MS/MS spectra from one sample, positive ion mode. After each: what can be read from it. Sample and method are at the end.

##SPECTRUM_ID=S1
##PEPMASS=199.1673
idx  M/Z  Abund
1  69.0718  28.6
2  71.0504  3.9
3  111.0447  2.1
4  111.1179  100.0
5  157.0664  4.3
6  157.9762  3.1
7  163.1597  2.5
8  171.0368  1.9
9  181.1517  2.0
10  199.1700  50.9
Tentative composition C12H23O2+. This scan alone may not settle the call. Retention 19.1 min.

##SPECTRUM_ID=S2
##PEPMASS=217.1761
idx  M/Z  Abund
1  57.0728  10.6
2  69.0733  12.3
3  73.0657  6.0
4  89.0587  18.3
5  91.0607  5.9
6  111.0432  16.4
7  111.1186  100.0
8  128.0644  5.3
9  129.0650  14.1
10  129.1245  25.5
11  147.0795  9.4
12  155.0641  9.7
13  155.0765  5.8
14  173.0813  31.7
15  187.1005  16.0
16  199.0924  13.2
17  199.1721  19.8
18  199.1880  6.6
Unknown. Retention 19.5 min.

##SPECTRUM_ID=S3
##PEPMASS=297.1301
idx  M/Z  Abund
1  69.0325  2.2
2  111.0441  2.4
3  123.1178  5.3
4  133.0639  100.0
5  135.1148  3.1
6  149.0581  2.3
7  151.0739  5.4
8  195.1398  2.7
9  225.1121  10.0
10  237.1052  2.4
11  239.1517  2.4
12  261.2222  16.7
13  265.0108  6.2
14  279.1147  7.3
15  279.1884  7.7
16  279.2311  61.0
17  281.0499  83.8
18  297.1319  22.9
Likely siloxane background ion. Estimated probability 0.95. Retention 19.5 min.

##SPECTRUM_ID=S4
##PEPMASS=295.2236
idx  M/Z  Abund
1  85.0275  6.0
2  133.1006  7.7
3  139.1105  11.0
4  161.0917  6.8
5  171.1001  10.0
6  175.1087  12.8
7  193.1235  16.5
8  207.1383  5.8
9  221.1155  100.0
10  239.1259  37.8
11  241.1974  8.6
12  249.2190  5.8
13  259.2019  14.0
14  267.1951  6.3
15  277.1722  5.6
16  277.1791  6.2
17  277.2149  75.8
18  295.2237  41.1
Composition C18H31O3+; not identified further. This scan alone may not settle the call. Retention 19.4 min.

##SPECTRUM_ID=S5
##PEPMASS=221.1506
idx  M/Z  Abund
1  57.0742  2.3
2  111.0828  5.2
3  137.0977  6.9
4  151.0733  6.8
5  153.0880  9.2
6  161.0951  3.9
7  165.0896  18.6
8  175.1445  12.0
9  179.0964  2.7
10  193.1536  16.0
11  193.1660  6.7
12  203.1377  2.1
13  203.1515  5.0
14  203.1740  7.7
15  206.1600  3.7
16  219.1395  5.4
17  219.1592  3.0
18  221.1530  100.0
Tentative composition C14H21O2+. This scan alone may not settle the call. Retention 19.5 min.

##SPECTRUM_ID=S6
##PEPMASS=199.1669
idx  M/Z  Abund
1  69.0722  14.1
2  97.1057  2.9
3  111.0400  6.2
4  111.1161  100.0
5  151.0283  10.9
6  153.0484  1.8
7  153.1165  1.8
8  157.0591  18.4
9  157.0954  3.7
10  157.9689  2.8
Low-mass fragments fit 111.1161 C8H15+. Formula candidates: C12H23O2+ (31% of fragment height). Retention 19.4 min.

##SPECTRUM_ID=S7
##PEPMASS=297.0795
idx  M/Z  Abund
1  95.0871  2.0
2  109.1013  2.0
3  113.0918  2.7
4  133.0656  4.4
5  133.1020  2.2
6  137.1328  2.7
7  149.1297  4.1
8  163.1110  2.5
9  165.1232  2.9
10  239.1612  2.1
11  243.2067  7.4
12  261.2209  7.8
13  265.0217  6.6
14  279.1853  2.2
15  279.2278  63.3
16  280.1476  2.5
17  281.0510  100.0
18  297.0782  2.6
Likely siloxane background ion. This scan alone may not settle the call. Estimated probability 0.93. Retention 19.2 min.

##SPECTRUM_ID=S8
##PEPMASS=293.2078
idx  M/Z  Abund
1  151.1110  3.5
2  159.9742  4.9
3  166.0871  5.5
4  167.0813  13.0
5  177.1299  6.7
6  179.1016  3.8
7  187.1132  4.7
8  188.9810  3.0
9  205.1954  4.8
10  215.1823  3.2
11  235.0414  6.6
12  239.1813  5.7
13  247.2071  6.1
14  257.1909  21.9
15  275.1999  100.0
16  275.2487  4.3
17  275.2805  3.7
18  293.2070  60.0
Losses from the precursor: H2O to 275.1999. Formula candidates: C18H29O3+ (38% of fragment height). The first would be C18H28O3 as [M+H]+. If C18H29O3+: fragment formulas: 275.1999 C18H27O2+, 257.1909 C18H25O+, 205.1954 C15H25+. Retention 19.3 min.

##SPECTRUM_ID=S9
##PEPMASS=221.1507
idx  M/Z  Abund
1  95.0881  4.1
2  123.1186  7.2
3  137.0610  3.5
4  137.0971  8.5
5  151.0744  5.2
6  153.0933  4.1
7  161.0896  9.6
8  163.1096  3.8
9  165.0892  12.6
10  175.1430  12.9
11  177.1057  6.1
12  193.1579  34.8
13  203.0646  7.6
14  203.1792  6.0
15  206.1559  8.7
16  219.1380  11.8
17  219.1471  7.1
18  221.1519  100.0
Composition C14H21O2+; not identified further. This scan alone may not settle the call. Retention 19.3 min.

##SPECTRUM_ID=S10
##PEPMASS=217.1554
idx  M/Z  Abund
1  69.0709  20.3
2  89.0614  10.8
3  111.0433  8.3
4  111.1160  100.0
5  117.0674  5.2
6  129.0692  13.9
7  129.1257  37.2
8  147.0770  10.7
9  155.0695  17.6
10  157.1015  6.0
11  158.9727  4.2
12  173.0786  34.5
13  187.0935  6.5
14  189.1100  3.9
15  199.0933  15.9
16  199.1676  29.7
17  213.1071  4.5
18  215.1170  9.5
Tentative composition C15H21O+. This scan alone may not settle the call. Retention 19.5 min.

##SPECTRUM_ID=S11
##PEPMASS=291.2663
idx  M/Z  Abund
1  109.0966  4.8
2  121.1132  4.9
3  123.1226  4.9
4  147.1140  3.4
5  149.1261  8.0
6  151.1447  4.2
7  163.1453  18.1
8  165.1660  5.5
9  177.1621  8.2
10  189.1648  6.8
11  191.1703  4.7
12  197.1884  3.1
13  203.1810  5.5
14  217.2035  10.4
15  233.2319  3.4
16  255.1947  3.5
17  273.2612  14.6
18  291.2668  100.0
Composition C20H35O+; not identified further. Retention 19.1 min.

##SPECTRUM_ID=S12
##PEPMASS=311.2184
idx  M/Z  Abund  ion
1  125.0935  4.7
2  135.1108  6.3
3  137.0968  5.7  C9H13O+
4  159.1110  3.0
5  177.1257  5.0
6  179.1094  6.2
7  187.1109  3.5
8  187.1193  3.3
9  205.1978  2.6
10  219.1341  3.6
11  221.0950  2.7
12  229.2063  2.7
13  239.1876  11.2
14  247.2050  2.9
15  257.1876  17.9
16  257.2010  8.9
17  275.2004  100.0  C18H27O2+ loss of 2 H2O
18  293.2139  67.7
Likely formula C18H30O4 ([M+H]+, ion C18H31O4+). Estimated probability 0.88. Retention 19.3 min.

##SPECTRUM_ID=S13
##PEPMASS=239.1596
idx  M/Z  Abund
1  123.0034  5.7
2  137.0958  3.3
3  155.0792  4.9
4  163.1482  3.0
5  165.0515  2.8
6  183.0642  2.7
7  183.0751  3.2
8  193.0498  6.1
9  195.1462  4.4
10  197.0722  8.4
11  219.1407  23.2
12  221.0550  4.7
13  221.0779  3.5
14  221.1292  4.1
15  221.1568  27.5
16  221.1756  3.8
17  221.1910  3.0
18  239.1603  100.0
Tentative composition C12H24NaO3+. This ion alone may not settle the call. Retention 19.4 min.

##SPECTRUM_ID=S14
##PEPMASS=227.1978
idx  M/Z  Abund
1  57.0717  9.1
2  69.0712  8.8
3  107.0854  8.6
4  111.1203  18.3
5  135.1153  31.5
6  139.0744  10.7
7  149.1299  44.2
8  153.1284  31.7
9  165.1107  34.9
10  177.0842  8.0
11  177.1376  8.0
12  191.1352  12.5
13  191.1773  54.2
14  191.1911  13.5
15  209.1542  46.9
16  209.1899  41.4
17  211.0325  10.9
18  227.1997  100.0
Tentative composition C14H27O2+. Retention 19.3 min.

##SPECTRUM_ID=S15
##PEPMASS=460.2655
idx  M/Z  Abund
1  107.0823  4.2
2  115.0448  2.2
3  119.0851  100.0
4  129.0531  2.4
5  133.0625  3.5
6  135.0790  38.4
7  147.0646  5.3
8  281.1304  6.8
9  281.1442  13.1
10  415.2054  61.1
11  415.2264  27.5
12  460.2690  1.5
Tentative composition C26H38NO6+. This scan alone may not settle the call. Retention 19.4 min.

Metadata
Sample origin: Aspergillus sydowii
Mass spectrometer: TripleTOF 5600
Preparation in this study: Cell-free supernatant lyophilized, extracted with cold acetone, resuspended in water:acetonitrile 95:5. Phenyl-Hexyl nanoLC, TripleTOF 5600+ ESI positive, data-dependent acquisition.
Strain: EXF-12860
Material: culture supernatant
Method: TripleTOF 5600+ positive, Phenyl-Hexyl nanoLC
Treatment: 5.13 M NaCl
Time: 4 days
Title: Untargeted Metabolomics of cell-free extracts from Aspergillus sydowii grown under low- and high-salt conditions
